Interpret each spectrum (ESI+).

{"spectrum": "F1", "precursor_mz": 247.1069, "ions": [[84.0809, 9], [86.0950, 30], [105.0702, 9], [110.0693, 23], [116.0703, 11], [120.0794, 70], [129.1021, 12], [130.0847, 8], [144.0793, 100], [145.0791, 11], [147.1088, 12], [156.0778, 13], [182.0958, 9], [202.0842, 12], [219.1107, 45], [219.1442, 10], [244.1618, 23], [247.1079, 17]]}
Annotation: Best ion formula, uncertain: C13H15N2O3+. Retention time: 40 s.
Peak formulas, by exact mass: 84.0809: C5H10N+; 105.0702: C8H9+; 116.0703: C5H10NO2+; 144.0793: C10H10N+; 202.0842: C12H12NO2+; 219.1107: C12H15N2O2+; 247.1079: C13H15N2O3+ precursor

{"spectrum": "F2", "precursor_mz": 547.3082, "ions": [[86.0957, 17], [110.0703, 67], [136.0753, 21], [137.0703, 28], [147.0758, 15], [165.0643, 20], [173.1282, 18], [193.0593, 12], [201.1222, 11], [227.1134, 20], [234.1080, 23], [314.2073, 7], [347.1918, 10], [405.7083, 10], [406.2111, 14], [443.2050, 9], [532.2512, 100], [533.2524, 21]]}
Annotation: Likely formula C23H42N6O9 ([M+H]+, ion C23H43N6O9+). Retention time: 130 s.
Peak formulas, by exact mass: 86.0957: C5H12N+; 110.0703: C5H8N3+; 136.0753: C8H10NO+; 137.0703: C7H9N2O+; 147.0758: C5H11N2O3+; 173.1282: C8H17N2O2+; 193.0593: C9H9N2O3+; 201.1222: C9H17N2O3+; 234.1080: C8H16N3O5+; 314.2073: C15H28N3O4+; 347.1918: C14H27N4O6+; 406.2111: C21H30N2O6+•

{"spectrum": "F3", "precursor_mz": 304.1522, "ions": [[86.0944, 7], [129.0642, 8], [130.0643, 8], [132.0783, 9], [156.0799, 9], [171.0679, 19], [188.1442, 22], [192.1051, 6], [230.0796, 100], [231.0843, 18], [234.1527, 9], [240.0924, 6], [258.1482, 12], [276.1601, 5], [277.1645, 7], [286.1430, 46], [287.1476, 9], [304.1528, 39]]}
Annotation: Likely formula C17H21NO4 ([M+H]+, ion C17H22NO4+). Retention time: 184 s.
Peak formulas, by exact mass: 130.0643: C9H8N+; 156.0799: C11H10N+; 171.0679: C11H9NO+•; 188.1442: C13H18N+; 230.0796: C13H12NO3+; 258.1482: C16H20NO2+; 276.1601: C16H22NO3+; 286.1430: C17H20NO3+; 304.1528: C17H22NO4+ precursor

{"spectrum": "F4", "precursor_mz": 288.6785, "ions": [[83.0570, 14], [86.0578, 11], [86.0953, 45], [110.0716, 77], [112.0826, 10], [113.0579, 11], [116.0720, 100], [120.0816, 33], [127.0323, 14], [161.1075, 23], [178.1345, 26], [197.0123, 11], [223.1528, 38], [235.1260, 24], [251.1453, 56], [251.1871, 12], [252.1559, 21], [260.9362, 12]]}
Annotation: By mass alone: 86.0953 C5H12N+. Retention time: 210 s.

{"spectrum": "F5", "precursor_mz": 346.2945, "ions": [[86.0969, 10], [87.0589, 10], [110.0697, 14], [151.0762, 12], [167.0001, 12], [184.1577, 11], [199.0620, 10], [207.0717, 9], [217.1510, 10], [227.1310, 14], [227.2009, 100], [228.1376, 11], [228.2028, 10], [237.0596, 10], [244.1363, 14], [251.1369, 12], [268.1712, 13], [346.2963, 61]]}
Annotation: Best ion formula, uncertain: C19H40NO4+. Retention time: 218 s.

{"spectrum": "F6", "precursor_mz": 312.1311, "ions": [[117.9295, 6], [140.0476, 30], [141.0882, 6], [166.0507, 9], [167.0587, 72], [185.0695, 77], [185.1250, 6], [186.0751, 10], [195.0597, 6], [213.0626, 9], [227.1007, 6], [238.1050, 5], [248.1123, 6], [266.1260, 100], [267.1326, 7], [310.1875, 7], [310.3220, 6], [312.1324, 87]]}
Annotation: Tentatively CC(C)C(NC(=O)c1cc2c(cn1)[nH]c1ccccc12)C(=O)O (C17H17N3O3, [M+H]+). Retention time: 224 s.
Peak formulas, by exact mass: 140.0476: C7H8O3+•; 167.0587: C11H7N2+; 185.0695: C11H9N2O+; 266.1260: C16H16N3O+; 312.1324: C17H18N3O3+ precursor
Possible structures for C17H17N3O3 [M+H]+ (probability): 0.53 CC(C)C(NC(=O)c1cc2c(cn1)[nH]c1ccccc12)C(=O)O; 0.05 CC(C)C(NC(=O)c1nccc2c1[nH]c1ccccc12)C(=O)O (in silico); 0.42 not listed

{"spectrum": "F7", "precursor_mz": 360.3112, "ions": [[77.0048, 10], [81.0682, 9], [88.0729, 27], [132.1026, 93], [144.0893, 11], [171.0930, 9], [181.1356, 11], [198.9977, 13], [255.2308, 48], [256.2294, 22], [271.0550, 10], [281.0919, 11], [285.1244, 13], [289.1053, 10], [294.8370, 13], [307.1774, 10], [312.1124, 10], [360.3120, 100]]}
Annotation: Best ion formula, uncertain: C20H42NO4+. Retention time: 247 s.

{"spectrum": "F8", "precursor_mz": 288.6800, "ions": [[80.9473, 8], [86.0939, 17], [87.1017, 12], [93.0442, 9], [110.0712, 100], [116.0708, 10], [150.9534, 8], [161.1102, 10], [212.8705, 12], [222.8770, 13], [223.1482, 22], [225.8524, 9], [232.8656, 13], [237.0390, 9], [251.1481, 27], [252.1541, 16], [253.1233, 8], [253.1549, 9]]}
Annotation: Not annotated. Retention time: 439 s.

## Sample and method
Study organism: Homo sapiens
Acquired on: maXis
Sample: extract: SPE, 100% methanol elution; material: culture supernatant; method: C18 reverse phase, positive ESI, maXis Impact HD; setting: aerobic; strain: Streptococcus sp. SR1; medium: tryptic soy broth
Data set: HMP cultures full set
Tags: bacteria, cultures, gut
Accession: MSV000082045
